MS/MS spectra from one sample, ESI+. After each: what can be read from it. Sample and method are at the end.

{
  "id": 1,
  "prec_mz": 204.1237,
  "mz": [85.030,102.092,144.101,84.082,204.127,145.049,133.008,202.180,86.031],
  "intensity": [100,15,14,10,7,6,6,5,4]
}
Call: The ion is C9H18NO4+. A better scan would help confirm this. Estimated probability 0.98. It comes off at 0.3 min.
Annotated peaks: 102.092 = C5H12NO+ (loss of C4H6O3) | 85.030 = C4H5O2+ (loss of C5H13NO2) | 84.082 = C5H10N+ (loss of C4H8O4)

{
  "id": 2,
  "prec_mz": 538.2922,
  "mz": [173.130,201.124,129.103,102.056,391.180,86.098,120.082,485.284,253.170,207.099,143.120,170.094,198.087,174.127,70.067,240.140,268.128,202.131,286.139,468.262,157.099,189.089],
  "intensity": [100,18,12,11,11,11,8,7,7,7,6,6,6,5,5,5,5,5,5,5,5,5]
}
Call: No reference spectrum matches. No confident formula. Small ions: 129.103 C6H13N2O+, 120.082 C8H10N+, 102.056 C4H8NO2+. It comes off at 2.8 min.

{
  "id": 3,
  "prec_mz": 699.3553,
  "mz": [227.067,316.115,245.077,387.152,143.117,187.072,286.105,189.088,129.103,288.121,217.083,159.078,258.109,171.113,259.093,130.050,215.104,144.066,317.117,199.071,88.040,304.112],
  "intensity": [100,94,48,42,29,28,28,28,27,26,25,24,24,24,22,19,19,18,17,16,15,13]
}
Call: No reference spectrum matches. No confident formula. Small ions: 171.113 C8H15N2O2+, 159.078 C6H11N2O3+, 130.050 C5H8NO3+, 129.103 C6H13N2O+, 88.040 C3H6NO2+. It comes off at 3.0 min.

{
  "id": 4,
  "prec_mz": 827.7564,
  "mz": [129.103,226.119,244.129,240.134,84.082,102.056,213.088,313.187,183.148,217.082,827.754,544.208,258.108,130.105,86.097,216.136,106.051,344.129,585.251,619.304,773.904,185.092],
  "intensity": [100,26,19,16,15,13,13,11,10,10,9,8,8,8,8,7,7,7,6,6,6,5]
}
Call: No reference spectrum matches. No confident formula. Small ions: 129.103 C6H13N2O+, 106.051 C3H8NO3+, 102.056 C4H8NO2+, 86.097 C5H12N+, 84.082 C5H10N+. It comes off at 3.0 min.

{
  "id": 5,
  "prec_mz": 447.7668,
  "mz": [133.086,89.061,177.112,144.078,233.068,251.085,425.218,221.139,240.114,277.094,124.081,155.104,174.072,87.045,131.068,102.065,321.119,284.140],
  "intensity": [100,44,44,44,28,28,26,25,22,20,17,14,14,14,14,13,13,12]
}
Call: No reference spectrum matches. No confident formula. Small ions: 89.061 C4H9O2+, 87.045 C4H7O2+. Commonly read as 89.061 (polyethylene glycol unit), though other structures fit. It comes off at 3.7 min.

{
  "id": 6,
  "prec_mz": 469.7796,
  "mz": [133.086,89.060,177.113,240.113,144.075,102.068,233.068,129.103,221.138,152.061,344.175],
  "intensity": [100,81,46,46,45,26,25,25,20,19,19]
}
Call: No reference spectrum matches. No confident formula. Small ions: 129.103 C6H13N2O+, 89.060 C4H9O2+. Commonly read as 89.060 (polyethylene glycol unit), though other structures fit. It comes off at 3.7 min.

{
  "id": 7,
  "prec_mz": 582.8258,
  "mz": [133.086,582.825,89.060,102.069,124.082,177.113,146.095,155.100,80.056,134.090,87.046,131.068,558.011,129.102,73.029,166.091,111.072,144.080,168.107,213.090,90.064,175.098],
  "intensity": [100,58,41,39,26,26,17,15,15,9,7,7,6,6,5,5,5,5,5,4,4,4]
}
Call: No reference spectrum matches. No confident formula. Small ions: 89.060 C4H9O2+, 73.029 C3H5O2+. Commonly read as 89.060 (polyethylene glycol unit), though other structures fit. It comes off at 4.0 min.

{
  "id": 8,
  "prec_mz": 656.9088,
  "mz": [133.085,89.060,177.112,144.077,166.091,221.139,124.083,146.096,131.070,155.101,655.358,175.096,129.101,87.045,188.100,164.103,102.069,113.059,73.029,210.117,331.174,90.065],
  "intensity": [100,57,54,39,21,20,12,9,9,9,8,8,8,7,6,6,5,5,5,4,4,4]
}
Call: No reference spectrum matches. No confident formula. Small ions: 89.060 C4H9O2+. Commonly read as 89.060 (polyethylene glycol unit), though other structures fit. It comes off at 4.1 min.

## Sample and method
Organism: Homo sapiens
MS platform: impact
Material: intestinal biopsy
Clinical group: inflammatory bowel disease
